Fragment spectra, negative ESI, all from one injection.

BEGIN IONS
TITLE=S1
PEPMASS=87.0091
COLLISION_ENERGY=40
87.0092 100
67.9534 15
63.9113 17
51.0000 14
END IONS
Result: Tentative composition C3H3O3-. RT = 1069 s

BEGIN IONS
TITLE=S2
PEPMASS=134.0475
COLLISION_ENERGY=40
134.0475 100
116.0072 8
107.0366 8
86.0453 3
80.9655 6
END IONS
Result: The ion is C5H4N5-. RT = 1070 s

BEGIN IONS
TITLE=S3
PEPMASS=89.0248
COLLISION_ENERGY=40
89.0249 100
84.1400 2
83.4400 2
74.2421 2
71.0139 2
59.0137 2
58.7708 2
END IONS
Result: [M-H]- of C3H6O3; a weak lead is Glyceraldehyde, O=CC(O)CO or something close to it. RT = 1071 s

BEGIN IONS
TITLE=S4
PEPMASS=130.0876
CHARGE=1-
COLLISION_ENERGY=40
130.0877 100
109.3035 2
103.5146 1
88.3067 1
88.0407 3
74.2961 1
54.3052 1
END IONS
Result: The ion is C6H12NO2-. This scan alone may not settle the call. RT = 1073 s

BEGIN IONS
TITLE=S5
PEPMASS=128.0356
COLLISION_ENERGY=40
128.0357 100 C5H6NO3- precursor
86.9797 2
82.0302 2 C4H4NO- (loss of CH2O2)
END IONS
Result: The ion is C5H6NO3-. Class: Carboxylic acids and derivatives. This scan alone may not settle the call. RT = 1073 s

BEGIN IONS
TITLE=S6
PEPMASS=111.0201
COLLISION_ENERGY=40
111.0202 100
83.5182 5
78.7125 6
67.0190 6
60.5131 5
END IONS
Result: The ion is C4H3N2O2-. This scan alone may not settle the call. RT = 1076 s

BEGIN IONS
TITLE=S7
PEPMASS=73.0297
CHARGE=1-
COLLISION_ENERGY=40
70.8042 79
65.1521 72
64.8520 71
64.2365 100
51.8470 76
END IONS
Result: Tentative composition C3H5O2-. This scan alone may not settle the call. Some main peaks are unassigned, so the spectrum may be mixed. RT = 1078 s

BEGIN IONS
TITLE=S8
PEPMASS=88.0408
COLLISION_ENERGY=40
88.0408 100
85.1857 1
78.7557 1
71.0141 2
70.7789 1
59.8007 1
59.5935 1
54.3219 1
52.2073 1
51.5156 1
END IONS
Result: The ion is C3H6NO2-. This scan alone may not settle the call. RT = 1080 s

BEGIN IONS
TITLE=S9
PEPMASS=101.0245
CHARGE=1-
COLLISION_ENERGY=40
73.0297 63 C3H5O2- (loss of CO)
72.4942 7
71.1511 6
70.5628 6
67.2782 7
59.0138 100 C2H3O2- (loss of C2H2O)
57.0344 31 C3H5O- (loss of CO2)
56.3464 6
52.2796 6
51.3825 6
END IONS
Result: The ion is C4H5O3-. RT = 1080 s

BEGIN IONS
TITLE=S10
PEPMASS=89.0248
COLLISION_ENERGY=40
89.0249 100 C3H5O3- precursor
59.0136 3 C2H3O2- (loss of CH2O)
59.0095 1
54.0395 1
END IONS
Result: C3H5O3-; most likely C3H6O3 as [M-H]-. No structure assigned. RT = 1083 s.
Candidates for C3H6O3 [M-H]-, with the chance of each: 3-hydroxypropionic acid, O=C(O)CCO: 0.34 | 3-(hydroxymethyl)oxiran-2-ol, OCC1OC1O: 0.08 | oxetane-2,2-diol, OC1(O)CCO1: 0.07 | Methoxyacetic acid, COCC(=O)O: 0.07 | something else: 0.44

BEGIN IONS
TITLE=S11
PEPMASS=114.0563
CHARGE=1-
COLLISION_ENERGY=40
114.0562 100 C5H8NO2- precursor
73.0016 2
72.0093 3 C2H2NO2- (loss of C3H6)
71.0504 4 C4H7O- (loss of HNCO)
71.0139 4 C3H3O2- (loss of C2H5N)
END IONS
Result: C5H8NO2-; most likely C5H9NO2 as [M-H]-. No structure assigned. RT = 1087 s

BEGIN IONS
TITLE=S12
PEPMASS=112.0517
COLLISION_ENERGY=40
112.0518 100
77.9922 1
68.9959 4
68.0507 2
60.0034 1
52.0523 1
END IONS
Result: Tentative composition C4H6N3O-. RT = 1088 s

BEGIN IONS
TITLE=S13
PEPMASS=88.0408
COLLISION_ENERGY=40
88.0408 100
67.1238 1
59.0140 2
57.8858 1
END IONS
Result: The ion is C3H6NO2-. This scan alone may not settle the call. RT = 1092 s

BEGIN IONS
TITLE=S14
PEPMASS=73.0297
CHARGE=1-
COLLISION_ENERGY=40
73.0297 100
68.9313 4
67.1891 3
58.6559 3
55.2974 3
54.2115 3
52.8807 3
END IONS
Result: Tentative composition C3H5O2-. This scan alone may not settle the call. RT = 1094 s

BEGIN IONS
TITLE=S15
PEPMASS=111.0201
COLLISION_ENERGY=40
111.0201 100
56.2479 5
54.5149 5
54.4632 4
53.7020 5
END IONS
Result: The ion is C4H3N2O2-. This scan alone may not settle the call. RT = 1101 s

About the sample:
Organism or sample type: Mus musculus
MS platform: Thermo Q Exactive Plus Orbitrap
Study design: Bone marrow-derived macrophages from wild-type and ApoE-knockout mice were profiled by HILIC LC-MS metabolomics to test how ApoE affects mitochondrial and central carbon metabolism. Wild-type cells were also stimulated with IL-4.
Sample metadata: treatment: IL-4; genotype: wild type; time: 16 hours; dose: 20 ng/mL; material: bone marrow-derived macrophages
Study: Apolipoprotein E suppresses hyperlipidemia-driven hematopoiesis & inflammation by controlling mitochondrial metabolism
